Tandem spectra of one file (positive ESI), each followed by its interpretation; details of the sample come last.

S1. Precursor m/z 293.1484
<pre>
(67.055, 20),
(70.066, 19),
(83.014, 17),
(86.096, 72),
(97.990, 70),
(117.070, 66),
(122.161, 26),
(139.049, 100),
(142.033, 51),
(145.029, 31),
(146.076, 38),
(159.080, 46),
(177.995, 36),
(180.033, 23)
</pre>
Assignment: Likely formula C13H22N2O4 ([M+Na]+, ion C13H22N2NaO4+). A better scan would help confirm this. (p = 0.92). RT 192 s.
Assigned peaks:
- 159.080 = C11H11O+
- 145.029 = C9H5O2+
- 139.049 = C6H7N2O2+
- 117.070 = C9H9+
- 86.096 = C5H12N+
- 67.055 = C5H7+

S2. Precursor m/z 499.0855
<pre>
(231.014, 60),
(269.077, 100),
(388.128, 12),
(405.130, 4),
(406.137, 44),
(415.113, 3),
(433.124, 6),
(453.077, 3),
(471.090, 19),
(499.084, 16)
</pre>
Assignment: Tentative composition C20H23N2O9S2+. (p = 0.66). RT 197 s.
Ranked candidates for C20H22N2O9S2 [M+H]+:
- Pretrichodermamide A, COc1ccc(C2SSC34CC5(O)C(O)C=CC(O)C5ON3C(=O)C2NC4=O)c(O)c1OC 0.45
- none of these 0.55
Assigned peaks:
- 499.084 = precursor
- 471.090 = C19H23N2O8S2+ (CO lost)
- 433.124 = C20H21N2O9+ (H2S2 lost)
- 406.137 = C19H22N2O8+•
- 388.128 = C19H20N2O7+•

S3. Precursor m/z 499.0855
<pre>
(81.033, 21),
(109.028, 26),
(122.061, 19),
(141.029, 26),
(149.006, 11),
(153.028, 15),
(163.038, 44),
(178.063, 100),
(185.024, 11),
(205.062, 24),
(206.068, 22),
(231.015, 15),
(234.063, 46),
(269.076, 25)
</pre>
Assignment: Small ions: 141.029 C5H5N2O3+, 122.061 C7H8NO+. RT 197 s.

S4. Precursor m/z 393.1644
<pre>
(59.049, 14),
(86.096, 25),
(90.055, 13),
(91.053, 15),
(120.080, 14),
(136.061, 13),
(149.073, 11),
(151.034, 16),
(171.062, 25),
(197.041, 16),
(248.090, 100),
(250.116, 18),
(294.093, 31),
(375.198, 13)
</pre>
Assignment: Small ions: 120.080 C8H10N+, 90.055 C3H8NO2+, 86.096 C5H12N+, 59.049 C3H7O+. Often a marker: 86.096 (leucine or isoleucine immonium); isomers are possible. RT 200 s.

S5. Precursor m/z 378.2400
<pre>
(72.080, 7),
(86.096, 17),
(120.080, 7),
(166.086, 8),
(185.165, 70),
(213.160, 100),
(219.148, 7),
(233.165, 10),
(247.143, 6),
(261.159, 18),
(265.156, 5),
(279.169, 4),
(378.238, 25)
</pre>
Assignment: Tentatively Ile-Val-Phe, CCC(C)C(N)C(=O)NC(C(=O)NC(Cc1ccccc1)C(=O)O)C(C)C or a related isomer (C20H31N3O4, [M+H]+). (p = 0.52). RT 201 s.
Ranked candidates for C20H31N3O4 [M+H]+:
- Ile-Val-Phe, CCC(C)C(N)C(=O)NC(C(=O)NC(Cc1ccccc1)C(=O)O)C(C)C 0.12
- Leu-Val-Phe, CC(C)CC(N)C(=O)NC(C(=O)NC(Cc1ccccc1)C(=O)O)C(C)C 0.10
- Val-Leu-Phe, CC(C)CC(NC(=O)C(N)C(C)C)C(=O)NC(Cc1ccccc1)C(=O)O 0.07
- Val-Ile-Phe, CCC(C)C(NC(=O)C(N)C(C)C)C(=O)NC(Cc1ccccc1)C(=O)O 0.06
- none of these 0.65
Assigned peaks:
- 378.238 = precursor
- 279.169 = C15H23N2O3+ (C5H9NO lost)
- 261.159 = C15H21N2O2+
- 247.143 = C14H19N2O2+
- 233.165 = C14H21N2O+
- 219.148 = C13H19N2O+
- 213.160 = C11H21N2O2+
- 185.165 = C10H21N2O+
- 166.086 = C9H12NO2+
- 120.080 = C8H10N+
- 86.096 = C5H12N+
- 72.080 = C4H10N+

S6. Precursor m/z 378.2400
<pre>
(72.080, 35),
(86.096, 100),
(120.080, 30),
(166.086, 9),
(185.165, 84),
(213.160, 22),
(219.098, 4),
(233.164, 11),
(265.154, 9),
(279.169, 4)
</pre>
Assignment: Tentatively Val-Ile-Phe, CCC(C)C(NC(=O)C(N)C(C)C)C(=O)NC(Cc1ccccc1)C(=O)O or a related isomer (C20H31N3O4, [M+H]+). (p = 0.52). RT 201 s.
Ranked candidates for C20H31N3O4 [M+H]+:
- Val-Leu-Phe, CC(C)CC(NC(=O)C(N)C(C)C)C(=O)NC(Cc1ccccc1)C(=O)O 0.19
- Val-Ile-Phe, CCC(C)C(NC(=O)C(N)C(C)C)C(=O)NC(Cc1ccccc1)C(=O)O 0.08
- none of these 0.73
Assigned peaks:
- 279.169 = C15H23N2O3+ (C5H9NO lost)
- 265.154 = C14H21N2O3+
- 233.164 = C14H21N2O+
- 213.160 = C11H21N2O2+
- 185.165 = C10H21N2O+
- 166.086 = C9H12NO2+
- 120.080 = C8H10N+
- 86.096 = C5H12N+
- 72.080 = C4H10N+

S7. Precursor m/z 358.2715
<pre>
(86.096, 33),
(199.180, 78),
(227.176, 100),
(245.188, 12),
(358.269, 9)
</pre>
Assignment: Likely formula C18H35N3O4 ([M+H]+, ion C18H36N3O4+). (p = 0.94). RT 202 s.
Ranked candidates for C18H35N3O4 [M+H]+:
- Leu-leu-leu, CC(C)CC(N)C(=O)NC(CC(C)C)C(=O)NC(CC(C)C)C(=O)O 0.15
- Ile-Ile-Ile, CCC(C)C(N)C(=O)NC(C(=O)NC(C(=O)O)C(C)CC)C(C)CC 0.04
- none of these 0.81
Assigned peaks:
- 358.269 = precursor
- 227.176 = C12H23N2O2+
- 199.180 = C11H23N2O+
- 86.096 = C5H12N+

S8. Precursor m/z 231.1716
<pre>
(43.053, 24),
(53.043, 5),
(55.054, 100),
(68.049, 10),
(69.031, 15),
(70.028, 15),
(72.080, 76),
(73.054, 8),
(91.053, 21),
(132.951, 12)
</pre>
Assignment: Tentatively Valylleucine, CC(C)CC(NC(=O)C(N)C(C)C)C(=O)O or a related isomer (C11H22N2O3, [M+H]+). (p = 0.55). RT 202 s.
Ranked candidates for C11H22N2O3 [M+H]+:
- Valylleucine, CC(C)CC(NC(=O)C(N)C(C)C)C(=O)O 0.55
- ValylIsoleucine, CCC(C)C(NC(=O)C(N)C(C)C)C(=O)O 0.04
- none of these 0.41
Assigned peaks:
- 72.080 = C4H10N+
- 70.028 = C3H4NO+
- 68.049 = C4H6N+
- 55.054 = C4H7+
- 43.053 = C3H7+

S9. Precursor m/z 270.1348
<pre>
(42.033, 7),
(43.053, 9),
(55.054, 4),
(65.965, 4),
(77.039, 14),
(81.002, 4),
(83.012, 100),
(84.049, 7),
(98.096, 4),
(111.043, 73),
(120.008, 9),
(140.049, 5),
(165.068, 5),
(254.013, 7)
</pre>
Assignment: Tentative composition C13H20NO5+. Class: Carboxylic acids and derivatives. A better scan would help confirm this. (p = 0.88). RT 204 s.
Assigned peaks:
- 140.049 = C10H6N+
- 111.043 = C6H7O2+
- 83.012 = C4H3O2+
- 77.039 = C6H5+
- 42.033 = C2H4N+

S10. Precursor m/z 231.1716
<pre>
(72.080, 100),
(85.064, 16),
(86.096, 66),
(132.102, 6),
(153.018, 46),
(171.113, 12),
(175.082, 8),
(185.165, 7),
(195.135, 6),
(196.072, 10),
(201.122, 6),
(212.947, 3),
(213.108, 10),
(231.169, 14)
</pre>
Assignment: Tentatively ValylIsoleucine, CCC(C)C(NC(=O)C(N)C(C)C)C(=O)O or a related isomer (C11H22N2O3, [M+H]+). Class: Carboxylic acids and derivatives. (p = 0.51). RT 205 s.
Assigned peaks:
- 231.169 = precursor
- 201.122 = C9H17N2O3+ (C2H6 lost)
- 185.165 = C10H21N2O+ (CH2O2 lost)
- 171.113 = C8H15N2O2+ (C3H8O lost)
- 132.102 = C6H14NO2+ (C5H9NO lost)
- 86.096 = C5H12N+
- 85.064 = C5H9O+
- 72.080 = C4H10N+

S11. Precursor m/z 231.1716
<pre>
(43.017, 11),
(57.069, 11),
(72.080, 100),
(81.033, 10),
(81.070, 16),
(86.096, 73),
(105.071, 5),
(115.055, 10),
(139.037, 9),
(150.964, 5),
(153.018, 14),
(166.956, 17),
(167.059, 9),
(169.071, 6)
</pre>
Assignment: Tentative composition C11H23N2O3+. (p = 0.66). RT 205 s.
Ranked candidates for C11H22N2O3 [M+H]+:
- Valylleucine, CC(C)CC(NC(=O)C(N)C(C)C)C(=O)O 0.13
- ValylIsoleucine, CCC(C)C(NC(=O)C(N)C(C)C)C(=O)O 0.04
- none of these 0.83
Assigned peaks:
- 115.055 = C9H7+
- 105.071 = C8H9+
- 86.096 = C5H12N+
- 81.070 = C6H9+
- 81.033 = C5H5O+
- 72.080 = C4H10N+
- 57.069 = C4H9+
- 43.017 = C2H3O+

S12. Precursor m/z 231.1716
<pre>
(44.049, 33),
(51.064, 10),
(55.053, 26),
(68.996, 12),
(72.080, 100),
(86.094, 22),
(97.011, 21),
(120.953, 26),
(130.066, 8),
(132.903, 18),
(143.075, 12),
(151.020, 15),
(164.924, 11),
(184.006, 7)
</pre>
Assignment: Likely formula C11H22N2O3 ([M+H]+, ion C11H23N2O3+). (p = 0.84). RT 205 s.
Ranked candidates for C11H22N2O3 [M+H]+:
- Valylleucine, CC(C)CC(NC(=O)C(N)C(C)C)C(=O)O 0.13
- none of these 0.87
Assigned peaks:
- 72.080 = C4H10N+
- 68.996 = C3HO2+
- 55.053 = C4H7+
- 44.049 = C2H6N+

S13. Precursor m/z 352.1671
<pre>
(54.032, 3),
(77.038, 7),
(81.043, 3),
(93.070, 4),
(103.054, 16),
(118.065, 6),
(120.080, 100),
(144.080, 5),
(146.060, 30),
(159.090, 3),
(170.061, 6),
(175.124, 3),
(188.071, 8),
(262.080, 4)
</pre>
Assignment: [M+H]+ of C20H21N3O3; probably H-phe-trp-oh, NC(Cc1ccccc1)C(=O)NC(Cc1c[nH]c2ccccc12)C(=O)O or a near isomer. Class: Carboxylic acids and derivatives. (p = 0.85). RT 206 s.
Ranked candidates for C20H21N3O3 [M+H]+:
- H-phe-trp-oh, NC(Cc1ccccc1)C(=O)NC(Cc1c[nH]c2ccccc12)C(=O)O 0.85
- none of these 0.15
Assigned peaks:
- 188.071 = C11H10NO2+
- 146.060 = C9H8NO+
- 144.080 = C10H10N+
- 120.080 = C8H10N+
- 118.065 = C8H8N+
- 103.054 = C8H7+
- 77.038 = C6H5+

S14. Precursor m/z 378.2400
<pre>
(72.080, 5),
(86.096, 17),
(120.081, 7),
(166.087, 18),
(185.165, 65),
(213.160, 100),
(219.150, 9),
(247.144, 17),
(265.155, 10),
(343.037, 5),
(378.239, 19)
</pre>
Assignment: Tentatively Ile-Val-Phe, CCC(C)C(N)C(=O)NC(C(=O)NC(Cc1ccccc1)C(=O)O)C(C)C or a related isomer (C20H31N3O4, [M+H]+). (p = 0.52). RT 207 s.
Ranked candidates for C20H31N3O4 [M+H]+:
- Ile-Val-Phe, CCC(C)C(N)C(=O)NC(C(=O)NC(Cc1ccccc1)C(=O)O)C(C)C 0.12
- Leu-Val-Phe, CC(C)CC(N)C(=O)NC(C(=O)NC(Cc1ccccc1)C(=O)O)C(C)C 0.10
- Val-Leu-Phe, CC(C)CC(NC(=O)C(N)C(C)C)C(=O)NC(Cc1ccccc1)C(=O)O 0.07
- Val-Ile-Phe, CCC(C)C(NC(=O)C(N)C(C)C)C(=O)NC(Cc1ccccc1)C(=O)O 0.06
- none of these 0.65
Assigned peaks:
- 378.239 = precursor
- 265.155 = C14H21N2O3+
- 247.144 = C14H19N2O2+
- 213.160 = C11H21N2O2+
- 185.165 = C10H21N2O+
- 166.087 = C9H12NO2+
- 120.081 = C8H10N+
- 86.096 = C5H12N+
- 72.080 = C4H10N+

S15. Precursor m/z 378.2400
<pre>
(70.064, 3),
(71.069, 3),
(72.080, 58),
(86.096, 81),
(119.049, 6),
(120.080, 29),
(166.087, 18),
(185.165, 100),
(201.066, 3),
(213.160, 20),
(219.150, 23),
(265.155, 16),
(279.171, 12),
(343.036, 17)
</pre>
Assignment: Tentatively Val-Ile-Phe, CCC(C)C(NC(=O)C(N)C(C)C)C(=O)NC(Cc1ccccc1)C(=O)O or a related isomer (C20H31N3O4, [M+H]+). (p = 0.52). RT 207 s.
Ranked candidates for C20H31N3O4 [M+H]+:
- Val-Leu-Phe, CC(C)CC(NC(=O)C(N)C(C)C)C(=O)NC(Cc1ccccc1)C(=O)O 0.19
- Val-Ile-Phe, CCC(C)C(NC(=O)C(N)C(C)C)C(=O)NC(Cc1ccccc1)C(=O)O 0.08
- none of these 0.73
Assigned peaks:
- 265.155 = C14H21N2O3+
- 219.150 = C13H19N2O+
- 213.160 = C11H21N2O2+
- 185.165 = C10H21N2O+
- 166.087 = C9H12NO2+
- 120.080 = C8H10N+
- 119.049 = C8H7O+
- 86.096 = C5H12N+
- 72.080 = C4H10N+

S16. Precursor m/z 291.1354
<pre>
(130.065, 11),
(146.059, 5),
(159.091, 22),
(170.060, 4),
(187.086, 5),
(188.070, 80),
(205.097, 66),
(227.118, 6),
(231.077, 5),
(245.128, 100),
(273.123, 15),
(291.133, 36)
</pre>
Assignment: Likely formula C15H18N2O4 ([M+H]+, ion C15H19N2O4+). (p = 0.99). RT 212 s.
Ranked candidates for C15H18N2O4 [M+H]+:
- 3-hydroxybutyroyl tryptophan, CC(O)CC(=O)NC(Cc1c[nH]c2ccccc12)C(=O)O (in silico) 0.08
- 2-(2-hydroxybutanoylamino)-3-(1H-indol-3-yl)propanoic acid, CCC(O)C(=O)NC(Cc1c[nH]c2ccccc12)C(=O)O (in silico) 0.05
- CCC(O)CC(=O)NC(Cc1c[nH]c2c1=CC=C=2)C(=O)O (in silico) 0.03
- none of these 0.84
Assigned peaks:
- 291.133 = precursor
- 273.123 = C15H17N2O3+ (H2O lost)
- 245.128 = C14H17N2O2+ (CH2O2 lost)
- 231.077 = C12H11N2O3+ (C3H8O lost)
- 227.118 = C14H15N2O+ (CH2O2 + H2O lost)
- 205.097 = C11H13N2O2+ (C4H6O2 lost)
- 188.070 = C11H10NO2+
- 187.086 = C11H11N2O+
- 159.091 = C10H11N2+
- 146.059 = C9H8NO+
- 130.065 = C9H8N+

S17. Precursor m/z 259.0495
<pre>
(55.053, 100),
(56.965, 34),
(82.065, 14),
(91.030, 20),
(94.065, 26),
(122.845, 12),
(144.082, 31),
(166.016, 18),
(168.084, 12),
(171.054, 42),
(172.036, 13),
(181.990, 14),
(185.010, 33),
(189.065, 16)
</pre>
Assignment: Composition C14H8N2NaO2+; not identified further. This ion alone may not settle the call. RT 212 s.

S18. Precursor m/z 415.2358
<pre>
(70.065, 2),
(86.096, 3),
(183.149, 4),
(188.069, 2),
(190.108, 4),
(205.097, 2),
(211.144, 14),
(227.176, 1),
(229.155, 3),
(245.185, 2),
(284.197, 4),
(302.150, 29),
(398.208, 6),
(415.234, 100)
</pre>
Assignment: Tentatively CC(C)CC(N)C(=O)N1CCCC1C(=O)NC(Cc1c[nH]c2ccccc12)C(=O)O or a related isomer (C22H30N4O4, [M+H]+). Class: Carboxylic acids and derivatives. (p = 0.52). RT 213 s.
Ranked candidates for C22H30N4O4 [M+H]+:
- CC(C)CC(N)C(=O)N1CCCC1C(=O)NC(Cc1c[nH]c2ccccc12)C(=O)O 0.16
- none of these 0.84
Assigned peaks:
- 415.234 = precursor
- 398.208 = C22H28N3O4+ (NH3 lost)
- 302.150 = C16H20N3O3+
- 284.197 = C14H26N3O3+
- 245.185 = C12H25N2O3+
- 229.155 = C11H21N2O3+
- 211.144 = C11H19N2O2+
- 205.097 = C11H13N2O2+
- 190.108 = C8H16NO4+
- 183.149 = C10H19N2O+
- 86.096 = C5H12N+
- 70.065 = C4H8N+

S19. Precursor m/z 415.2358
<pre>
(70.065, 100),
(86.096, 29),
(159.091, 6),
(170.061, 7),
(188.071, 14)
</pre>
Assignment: Tentatively CCC(C)C(N)C(=O)N1CCCC1C(=O)NC(Cc1c[nH]c2ccccc12)C(=O)O or a related isomer (C22H30N4O4, [M+H]+). Class: Carboxylic acids and derivatives. (p = 0.51). RT 213 s.
Ranked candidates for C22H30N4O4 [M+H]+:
- CC(C)CC(N)C(=O)N1CCCC1C(=O)NC(Cc1c[nH]c2ccccc12)C(=O)O 0.17
- CCC(C)C(N)C(=O)N1CCCC1C(=O)NC(Cc1c[nH]c2ccccc12)C(=O)O 0.06
- none of these 0.77
Assigned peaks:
- 188.071 = C11H10NO2+
- 159.091 = C10H11N2+
- 86.096 = C5H12N+
- 70.065 = C4H8N+

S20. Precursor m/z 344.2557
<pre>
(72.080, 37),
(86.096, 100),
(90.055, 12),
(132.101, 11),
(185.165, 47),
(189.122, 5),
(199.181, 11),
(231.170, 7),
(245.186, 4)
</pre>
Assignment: Tentatively Val-Leu-Ile, CCC(C)C(NC(=O)C(CC(C)C)NC(=O)C(N)C(C)C)C(=O)O or a related isomer (C17H33N3O4, [M+H]+). (p = 0.51). RT 214 s.
Ranked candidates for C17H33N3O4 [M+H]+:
- Val-Ile-Ile, CCC(C)C(NC(=O)C(NC(=O)C(N)C(C)C)C(C)CC)C(=O)O 0.06
- Val-Ile-Leu, CCC(C)C(NC(=O)C(N)C(C)C)C(=O)NC(CC(C)C)C(=O)O 0.04
- Val-Leu-Ile, CCC(C)C(NC(=O)C(CC(C)C)NC(=O)C(N)C(C)C)C(=O)O 0.03
- none of these 0.87
Assigned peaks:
- 231.170 = C11H23N2O3+
- 199.181 = C11H23N2O+
- 189.122 = C8H17N2O3+
- 185.165 = C10H21N2O+
- 132.101 = C6H14NO2+
- 90.055 = C3H8NO2+
- 86.096 = C5H12N+
- 72.080 = C4H10N+

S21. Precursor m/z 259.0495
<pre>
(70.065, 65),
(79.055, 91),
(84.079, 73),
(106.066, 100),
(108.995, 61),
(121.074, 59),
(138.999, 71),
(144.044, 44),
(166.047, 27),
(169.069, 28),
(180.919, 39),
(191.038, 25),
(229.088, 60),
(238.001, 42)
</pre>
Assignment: Composition C14H8N2NaO2+; not identified further. This ion alone may not settle the call. Some main peaks are unassigned, so the spectrum may be mixed. RT 215 s.

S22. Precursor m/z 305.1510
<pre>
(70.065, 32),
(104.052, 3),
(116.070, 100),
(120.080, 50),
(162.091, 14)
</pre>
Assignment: [M+H]+ of C16H20N2O4; probably CC(=O)NC(Cc1ccccc1)C(=O)N1CCCC1C(=O)O or a near isomer. Class: Carboxylic acids and derivatives. (p = 0.75). RT 217 s.
Ranked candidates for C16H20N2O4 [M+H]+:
- CC(=O)NC(Cc1ccccc1)C(=O)N1CCCC1C(=O)O 0.75
- none of these 0.25
Assigned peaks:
- 162.091 = C10H12NO+
- 120.080 = C8H10N+
- 116.070 = C5H10NO2+
- 70.065 = C4H8N+

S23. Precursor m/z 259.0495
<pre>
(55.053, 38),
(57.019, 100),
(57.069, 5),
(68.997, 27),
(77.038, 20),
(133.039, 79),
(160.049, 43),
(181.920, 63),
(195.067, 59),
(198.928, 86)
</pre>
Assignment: Composition C14H8N2NaO2+; not identified further. This ion alone may not settle the call. RT 218 s.

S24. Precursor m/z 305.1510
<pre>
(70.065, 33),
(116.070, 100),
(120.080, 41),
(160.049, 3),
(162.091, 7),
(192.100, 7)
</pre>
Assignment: [M+H]+ of C16H20N2O4; probably CC(=O)NC(Cc1ccccc1)C(=O)N1CCCC1C(=O)O or a near isomer. (p = 0.74). RT 220 s.
Ranked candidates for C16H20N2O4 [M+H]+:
- CC(=O)NC(Cc1ccccc1)C(=O)N1CCCC1C(=O)O 0.74
- none of these 0.26
Assigned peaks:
- 192.100 = C11H14NO2+
- 162.091 = C10H12NO+
- 120.080 = C8H10N+
- 116.070 = C5H10NO2+
- 70.065 = C4H8N+

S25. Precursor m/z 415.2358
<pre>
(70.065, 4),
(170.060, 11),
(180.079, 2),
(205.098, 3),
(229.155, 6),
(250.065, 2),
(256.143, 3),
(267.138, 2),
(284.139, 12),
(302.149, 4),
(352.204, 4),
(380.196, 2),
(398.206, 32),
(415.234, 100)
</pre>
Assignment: Tentative composition C22H31N4O4+. (p = 0.80). RT 221 s.
Assigned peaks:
- 415.234 = precursor
- 398.206 = C22H28N3O4+ (NH3 lost)
- 380.196 = C22H26N3O3+ (H2O + NH3 lost)
- 302.149 = C16H20N3O3+
- 284.139 = C16H18N3O2+
- 267.138 = C18H19O2+
- 256.143 = C15H18N3O+
- 229.155 = C11H21N2O3+
- 205.098 = C11H13N2O2+
- 180.079 = C13H10N+
- 170.060 = C11H8NO+
- 70.065 = C4H8N+

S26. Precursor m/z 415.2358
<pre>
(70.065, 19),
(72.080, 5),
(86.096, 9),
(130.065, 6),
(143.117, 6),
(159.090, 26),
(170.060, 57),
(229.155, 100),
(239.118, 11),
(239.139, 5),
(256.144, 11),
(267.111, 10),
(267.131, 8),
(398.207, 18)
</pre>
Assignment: Tentatively CCC(C)C(NC(=O)C1CCCN1C(=O)C(N)Cc1c[nH]c2ccccc12)C(=O)O or a related isomer (C22H30N4O4, [M+H]+). (p = 0.51). RT 221 s.
Ranked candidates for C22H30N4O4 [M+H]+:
- CCC(C)C(NC(=O)C1CCCN1C(=O)C(N)Cc1c[nH]c2ccccc12)C(=O)O 0.10
- CC(C)CC(NC(=O)C1CCCN1C(=O)C(N)Cc1c[nH]c2ccccc12)C(=O)O 0.06
- none of these 0.84
Assigned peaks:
- 398.207 = C22H28N3O4+ (NH3 lost)
- 267.131 = C13H19N2O4+
- 267.111 = C16H15N2O2+
- 256.144 = C15H18N3O+
- 239.139 = C12H19N2O3+
- 239.118 = C15H15N2O+
- 229.155 = C11H21N2O3+
- 170.060 = C11H8NO+
- 159.090 = C10H11N2+
- 143.117 = C7H15N2O+
- 130.065 = C9H8N+
- 86.096 = C5H12N+
- 72.080 = C4H10N+
- 70.065 = C4H8N+

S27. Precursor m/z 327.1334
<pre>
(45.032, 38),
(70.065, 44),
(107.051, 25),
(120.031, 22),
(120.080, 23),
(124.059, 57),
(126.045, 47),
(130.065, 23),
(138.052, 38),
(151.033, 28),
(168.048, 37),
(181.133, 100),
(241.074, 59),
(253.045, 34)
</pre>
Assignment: Tentative composition C16H20N2NaO4+. A better scan would help confirm this. (p = 0.78). RT 221 s.
Assigned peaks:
- 253.045 = C13H10NaO4+ (C3H10N2 lost)
- 181.133 = C10H17N2O+
- 138.052 = C5H9NNaO2+
- 130.065 = C9H8N+
- 126.045 = C10H6+•
- 120.080 = C8H10N+
- 120.031 = C6H4N2O+•
- 70.065 = C4H8N+

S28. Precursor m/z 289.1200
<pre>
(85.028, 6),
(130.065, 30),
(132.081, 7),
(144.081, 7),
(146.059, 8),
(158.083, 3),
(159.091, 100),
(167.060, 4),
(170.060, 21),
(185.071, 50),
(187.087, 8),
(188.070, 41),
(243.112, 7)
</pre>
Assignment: [M+H]+ of C15H16N2O4, probably 3-(1H-indol-3-yl)-2-(3-oxobutanoylamino)propanoic acid, CC(=O)CC(=O)NC(Cc1c[nH]c2ccccc12)C(=O)O. (p = 0.75). RT 223 s.
Ranked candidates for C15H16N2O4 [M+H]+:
- 3-(1H-indol-3-yl)-2-(3-oxobutanoylamino)propanoic acid, CC(=O)CC(=O)NC(Cc1c[nH]c2ccccc12)C(=O)O 0.75
- none of these 0.25
Assigned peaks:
- 243.112 = C14H15N2O2+ (CH2O2 lost)
- 188.070 = C11H10NO2+
- 187.087 = C11H11N2O+
- 185.071 = C11H9N2O+
- 170.060 = C11H8NO+
- 159.091 = C10H11N2+ tryptophan immonium
- 146.059 = C9H8NO+
- 144.081 = C10H10N+
- 132.081 = C9H10N+
- 130.065 = C9H8N+ indolylmethyl (quinolinium)
- 85.028 = C4H5O2+

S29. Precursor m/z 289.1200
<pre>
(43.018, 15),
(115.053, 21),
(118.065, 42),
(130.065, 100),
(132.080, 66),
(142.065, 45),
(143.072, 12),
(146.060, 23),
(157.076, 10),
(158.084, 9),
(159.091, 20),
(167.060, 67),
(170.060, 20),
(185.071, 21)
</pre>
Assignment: [M+H]+ of C15H16N2O4, probably 3-(1H-indol-3-yl)-2-(3-oxobutanoylamino)propanoic acid, CC(=O)CC(=O)NC(Cc1c[nH]c2ccccc12)C(=O)O. (p = 0.73). RT 223 s.
Ranked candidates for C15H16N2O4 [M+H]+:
- 3-(1H-indol-3-yl)-2-(3-oxobutanoylamino)propanoic acid, CC(=O)CC(=O)NC(Cc1c[nH]c2ccccc12)C(=O)O 0.73
- none of these 0.27
Assigned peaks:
- 185.071 = C11H9N2O+
- 170.060 = C11H8NO+
- 167.060 = C11H7N2+
- 159.091 = C10H11N2+ tryptophan immonium
- 157.076 = C10H9N2+
- 146.060 = C9H8NO+
- 143.072 = C10H9N+•
- 142.065 = C10H8N+
- 132.080 = C9H10N+
- 130.065 = C9H8N+ indolylmethyl (quinolinium)
- 118.065 = C8H8N+
- 115.053 = C9H7+
- 43.018 = C2H3O+

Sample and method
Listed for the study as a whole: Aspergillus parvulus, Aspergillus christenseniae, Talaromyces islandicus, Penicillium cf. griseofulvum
Acquired on: 6545 Q-TOF LC/MS
Study design: Screening of filamentous fungi for production of quinones (toluquinone, terreic acid, anthraquinones) on several agar and liquid media. Extracts of colonies, agar or supernatant were analysed by UHPLC-DAD-QTOF MS to see which strains and media yield the quinones.
Study: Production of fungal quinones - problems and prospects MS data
